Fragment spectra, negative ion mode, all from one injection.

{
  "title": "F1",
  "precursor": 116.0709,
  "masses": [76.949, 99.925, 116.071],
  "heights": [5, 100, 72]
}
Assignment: Composition C5H10NO2-; not identified further. A better scan would help confirm this. tR 164 s. CE 57.

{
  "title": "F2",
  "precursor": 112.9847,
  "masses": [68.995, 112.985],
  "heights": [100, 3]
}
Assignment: Likely Trifluoroacetic acid, O=C(O)C(F)(F)F (C2HF3O2, [M-H]-). Class: Carboxylic acids and derivatives. tR 164 s. CE 57.
Fragment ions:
  68.995: CF3- (CO2 lost)
  112.985: precursor
Chance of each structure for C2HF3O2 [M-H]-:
  Trifluoroacetic acid, O=C(O)C(F)(F)F (0.74)
  other (0.26)

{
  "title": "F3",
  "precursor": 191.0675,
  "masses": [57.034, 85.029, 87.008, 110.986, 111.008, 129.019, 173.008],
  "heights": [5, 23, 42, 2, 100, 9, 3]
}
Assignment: Tentative composition C6H11N2O5-. The spectrum may be mixed. tR 165 s. CE 57.
Fragment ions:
  57.034: C3H5O-
  85.029: C4H5O2-
  87.008: C3H3O3-
  111.008: C5H3O3- (CH8N2O2 lost)
  129.019: C5H5O4- (CH6N2O lost)

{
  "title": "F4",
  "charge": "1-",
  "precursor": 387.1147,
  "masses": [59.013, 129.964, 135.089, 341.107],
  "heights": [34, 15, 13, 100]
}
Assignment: Tentative composition C13H23O13-. tR 166 s. CE 57.
Fragment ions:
  59.013: C2H3O2-
  341.107: C12H21O11- (CH2O2 lost)

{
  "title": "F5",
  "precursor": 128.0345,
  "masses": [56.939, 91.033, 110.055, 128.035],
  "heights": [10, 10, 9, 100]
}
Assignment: Tentative composition C5H6NO3-. tR 167 s. CE 57.

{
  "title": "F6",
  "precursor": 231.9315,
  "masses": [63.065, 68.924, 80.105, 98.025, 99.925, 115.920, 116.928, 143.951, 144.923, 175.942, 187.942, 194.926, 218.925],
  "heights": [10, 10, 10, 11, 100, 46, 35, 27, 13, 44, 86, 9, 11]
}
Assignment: Likely inorganic or metal-containing ion. tR 168 s. CE 57.

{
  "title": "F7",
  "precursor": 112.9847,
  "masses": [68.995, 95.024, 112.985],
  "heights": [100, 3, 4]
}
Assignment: Tentatively Trifluoroacetic acid, O=C(O)C(F)(F)F (C2HF3O2, [M-H]-). tR 168 s. CE 57.
Fragment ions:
  68.995: CF3- (CO2 lost)
  112.985: precursor
Chance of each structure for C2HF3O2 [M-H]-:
  Trifluoroacetic acid, O=C(O)C(F)(F)F (0.60)
  other (0.40)

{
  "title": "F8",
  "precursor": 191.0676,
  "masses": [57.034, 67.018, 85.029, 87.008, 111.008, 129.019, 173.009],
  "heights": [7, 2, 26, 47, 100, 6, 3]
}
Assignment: Tentative composition C6H11N2O5-. The spectrum may be mixed. tR 170 s. CE 57.
Fragment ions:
  57.034: C3H5O-
  85.029: C4H5O2-
  87.008: C3H3O3-
  111.008: C5H3O3- (CH8N2O2 lost)
  129.019: C5H5O4- (CH6N2O lost)

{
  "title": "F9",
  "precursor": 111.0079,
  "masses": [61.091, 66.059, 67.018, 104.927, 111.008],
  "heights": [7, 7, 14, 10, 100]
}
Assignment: Likely formula C5H4O3 ([M-H]-, ion C5H3O3-). tR 173 s. CE 57.

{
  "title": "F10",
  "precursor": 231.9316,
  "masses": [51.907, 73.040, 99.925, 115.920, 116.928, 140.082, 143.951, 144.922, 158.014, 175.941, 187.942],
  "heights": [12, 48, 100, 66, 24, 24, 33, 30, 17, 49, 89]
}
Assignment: Likely inorganic or metal-containing ion. tR 176 s. CE 57.

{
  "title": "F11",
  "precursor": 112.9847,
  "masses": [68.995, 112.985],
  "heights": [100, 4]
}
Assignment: Likely Trifluoroacetic acid, O=C(O)C(F)(F)F (C2HF3O2, [M-H]-). Class: Carboxylic acids and derivatives. A better scan would help confirm this. tR 177 s. CE 57.
Fragment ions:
  68.995: CF3- (CO2 lost)
  112.985: precursor
Chance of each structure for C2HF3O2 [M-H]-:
  Trifluoroacetic acid, O=C(O)C(F)(F)F (0.77)
  other (0.23)

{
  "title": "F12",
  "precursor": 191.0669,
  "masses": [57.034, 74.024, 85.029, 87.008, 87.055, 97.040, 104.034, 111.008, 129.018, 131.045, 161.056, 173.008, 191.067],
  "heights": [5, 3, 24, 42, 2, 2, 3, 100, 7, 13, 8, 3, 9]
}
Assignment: Tentative composition C6H11N2O5-. The spectrum may be mixed. tR 177 s. CE 57.
Fragment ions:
  57.034: C3H5O-
  85.029: C4H5O2-
  87.008: C3H3O3-
  111.008: C5H3O3- (CH8N2O2 lost)
  129.018: C5H5O4- (CH6N2O lost)
  131.045: C4H7N2O3- (C2H4O2 lost)
  161.056: C5H9N2O4- (CH2O lost)
  191.067: precursor

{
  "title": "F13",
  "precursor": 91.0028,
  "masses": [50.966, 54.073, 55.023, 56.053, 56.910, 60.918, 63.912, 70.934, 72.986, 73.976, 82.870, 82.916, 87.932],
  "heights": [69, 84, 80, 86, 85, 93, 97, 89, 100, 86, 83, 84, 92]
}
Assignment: Likely inorganic or metal-containing ion. tR 179 s. CE 57.

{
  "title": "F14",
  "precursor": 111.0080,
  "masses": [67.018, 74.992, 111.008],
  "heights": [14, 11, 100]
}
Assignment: Likely formula C5H4O3 ([M-H]-, ion C5H3O3-). A better scan would help confirm this. tR 180 s. CE 57.
Fragment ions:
  67.018: C4H3O- (CO2 lost)
  111.008: precursor
Chance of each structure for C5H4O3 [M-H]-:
  2-Furoic acid, O=C(O)c1ccco1 (0.08)
  C=C1C=C(O)C(=O)O1 (in silico) (0.03)
  other (0.89)

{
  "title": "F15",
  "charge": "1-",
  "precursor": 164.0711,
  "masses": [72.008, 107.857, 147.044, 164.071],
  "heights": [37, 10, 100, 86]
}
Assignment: Likely formula C9H11NO2 ([M-H]-, ion C9H10NO2-). tR 180 s. CE 57.
Fragment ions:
  72.008: C2H2NO2- (C7H8 lost)
  147.044: C9H7O2- (NH3 lost)
  164.071: precursor
Chance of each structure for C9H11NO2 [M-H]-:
  Phenylalanine, NC(Cc1ccccc1)C(=O)O (0.36)
  other (0.64)

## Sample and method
Acquired on: Thermo Q Exactive HF hybrid Orbitrap
Preparation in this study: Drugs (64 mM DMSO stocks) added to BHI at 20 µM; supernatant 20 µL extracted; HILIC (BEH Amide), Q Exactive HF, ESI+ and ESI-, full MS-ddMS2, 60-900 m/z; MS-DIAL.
Material: bacterial growth medium
Medium: Brain Heart Infusion
Treatment: Clonidinehydrochloride
Run type: medium control
Dose: 20 µM
Study: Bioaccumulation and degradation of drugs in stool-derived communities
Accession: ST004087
